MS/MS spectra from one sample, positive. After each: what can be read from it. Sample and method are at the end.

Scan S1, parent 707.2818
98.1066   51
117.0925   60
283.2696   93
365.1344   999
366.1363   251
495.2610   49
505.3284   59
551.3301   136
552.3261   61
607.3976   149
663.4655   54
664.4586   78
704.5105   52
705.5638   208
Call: Best ion formula, uncertain: C40H44NaO10+. This scan alone may not settle the call. Retention time: 12.8 min.
Peaks:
- m/z 365.1344 C20H22NaO5+

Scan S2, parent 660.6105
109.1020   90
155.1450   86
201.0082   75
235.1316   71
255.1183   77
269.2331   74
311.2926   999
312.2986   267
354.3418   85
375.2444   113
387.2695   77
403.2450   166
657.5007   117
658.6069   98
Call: Ranked ion formulas (unconfirmed): C39H82NO6+ (score 0.14, explains 31%). Retention time: 11.8 min.

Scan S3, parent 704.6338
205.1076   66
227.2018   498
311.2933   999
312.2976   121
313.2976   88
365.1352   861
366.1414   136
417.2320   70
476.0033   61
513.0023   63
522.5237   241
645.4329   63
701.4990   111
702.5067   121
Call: Unknown. Retention time: 11.2 min.

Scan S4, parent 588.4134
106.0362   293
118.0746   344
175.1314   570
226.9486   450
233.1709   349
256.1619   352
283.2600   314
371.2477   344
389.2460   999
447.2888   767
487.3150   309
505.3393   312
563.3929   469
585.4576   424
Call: Unknown. Retention time: 10.6 min.

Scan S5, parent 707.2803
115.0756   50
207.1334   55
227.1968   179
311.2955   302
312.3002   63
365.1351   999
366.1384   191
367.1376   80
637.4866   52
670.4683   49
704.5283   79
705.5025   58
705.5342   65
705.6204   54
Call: Best ion formula, uncertain: C40H44NaO10+. This scan alone may not settle the call. Retention time: 11.6 min.
Peaks:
- m/z 365.1351 C20H22NaO5+
- m/z 115.0756 C6H11O2+

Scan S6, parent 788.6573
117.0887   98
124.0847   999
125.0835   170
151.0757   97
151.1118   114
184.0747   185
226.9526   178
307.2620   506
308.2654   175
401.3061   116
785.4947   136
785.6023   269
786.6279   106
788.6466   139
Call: Small ions: 151.1118 C10H15O+, 151.0757 C9H11O2+. Retention time: 12.6 min.

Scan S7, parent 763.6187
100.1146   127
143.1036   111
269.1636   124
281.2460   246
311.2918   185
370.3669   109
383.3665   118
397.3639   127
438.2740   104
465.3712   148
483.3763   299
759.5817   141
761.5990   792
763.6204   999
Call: Not annotated. Retention time: 12.4 min.

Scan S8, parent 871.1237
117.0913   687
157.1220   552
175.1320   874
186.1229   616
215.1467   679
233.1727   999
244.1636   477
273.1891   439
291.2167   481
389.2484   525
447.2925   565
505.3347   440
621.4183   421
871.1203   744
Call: Small ions: 157.1220 C9H17O2+, 117.0913 C6H13O2+. Retention time: 10.6 min.

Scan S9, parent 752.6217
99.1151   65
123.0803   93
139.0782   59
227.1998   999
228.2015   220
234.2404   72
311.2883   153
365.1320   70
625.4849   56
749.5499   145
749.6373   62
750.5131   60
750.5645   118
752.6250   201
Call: Small ions: 123.0803 C8H11O+. Retention time: 11.1 min.

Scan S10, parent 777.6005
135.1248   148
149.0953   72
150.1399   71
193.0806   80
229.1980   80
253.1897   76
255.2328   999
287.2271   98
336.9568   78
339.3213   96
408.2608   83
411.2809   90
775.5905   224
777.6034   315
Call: Not annotated. Retention time: 12.1 min.

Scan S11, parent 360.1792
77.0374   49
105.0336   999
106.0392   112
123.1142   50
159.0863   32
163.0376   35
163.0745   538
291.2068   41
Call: Best ion formula, uncertain: C20H26NO5+. Retention time: 12.2 min.
Peaks:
- m/z 163.0745 C10H11O2+
- m/z 105.0336 C7H5O+
- m/z 77.0374 C6H5+
Chance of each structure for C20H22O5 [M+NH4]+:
- Di(propylene glycol) dibenzoate, CC(COCC(C)OC(=O)c1ccccc1)OC(=O)c1ccccc1, p=0.29
- 2-(2-benzoyloxypropoxy)propyl benzoate, CC(COC(=O)c1ccccc1)OCC(C)OC(=O)c1ccccc1, p=0.19
- 2-(1-benzoyloxypropan-2-yloxy)propyl benzoate, CC(COC(=O)c1ccccc1)OC(C)COC(=O)c1ccccc1, p=0.06
- 3-(3-benzoyloxypropoxy)propyl benzoate, O=C(OCCCOCCCOC(=O)c1ccccc1)c1ccccc1, p=0.04
- not listed, p=0.42

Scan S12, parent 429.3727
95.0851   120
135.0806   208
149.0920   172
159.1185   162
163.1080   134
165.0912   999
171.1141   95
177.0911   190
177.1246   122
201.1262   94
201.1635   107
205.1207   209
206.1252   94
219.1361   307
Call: Best ion formula, uncertain: C29H49O2+. Retention time: 10.7 min.
Peaks:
- m/z 205.1207 C13H17O2+
- m/z 201.1635 C15H21+
- m/z 201.1262 C14H17O+
- m/z 177.0911 C11H13O2+
- m/z 165.0912 C10H13O2+
- m/z 135.0806 C9H11O+
- m/z 95.0851 C7H11+

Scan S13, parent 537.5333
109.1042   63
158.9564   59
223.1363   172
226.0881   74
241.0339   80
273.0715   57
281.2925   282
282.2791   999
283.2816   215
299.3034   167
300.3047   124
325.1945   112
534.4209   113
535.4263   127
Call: C34H69N2O2+; most likely C34H68N2O2 as [M+H]+. No structure assigned. This scan alone may not settle the call. Retention time: 10.7 min.
Peaks:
- m/z 299.3034 C18H39N2O+
- m/z 282.2791 C18H36NO+
Chance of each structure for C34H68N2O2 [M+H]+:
- N-[2-(hexadecanoylamino)ethyl]hexadecanamide, CCCCCCCCCCCCCCCC(=O)NCCNC(=O)CCCCCCCCCCCCCCC, p=0.26
- 2-hexyl-N-[2-(2-hexyldecanoylamino)ethyl]decanamide, CCCCCCCCC(CCCCCC)C(=O)NCCNC(=O)C(CCCCCC)CCCCCCCC, p=0.04
- not listed, p=0.70

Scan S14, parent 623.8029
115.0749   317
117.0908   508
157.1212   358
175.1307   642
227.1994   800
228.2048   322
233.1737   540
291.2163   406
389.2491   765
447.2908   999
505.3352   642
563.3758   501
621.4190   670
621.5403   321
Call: Small ions: 117.0908 C6H13O2+. Retention time: 11.4 min.

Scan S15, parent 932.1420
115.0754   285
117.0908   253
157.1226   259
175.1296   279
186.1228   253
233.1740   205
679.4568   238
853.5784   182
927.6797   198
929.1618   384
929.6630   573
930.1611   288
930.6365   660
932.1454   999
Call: Small ions: 157.1226 C9H17O2+, 117.0908 C6H13O2+, 115.0754 C6H11O2+. Retention time: 11.3 min.

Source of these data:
Organism: Homo sapiens
Mass spectrometer: maXis
Study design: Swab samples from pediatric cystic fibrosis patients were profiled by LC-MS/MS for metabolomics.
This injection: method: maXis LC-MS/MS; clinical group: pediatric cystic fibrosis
Dataset: Pediatric CF samples
MassIVE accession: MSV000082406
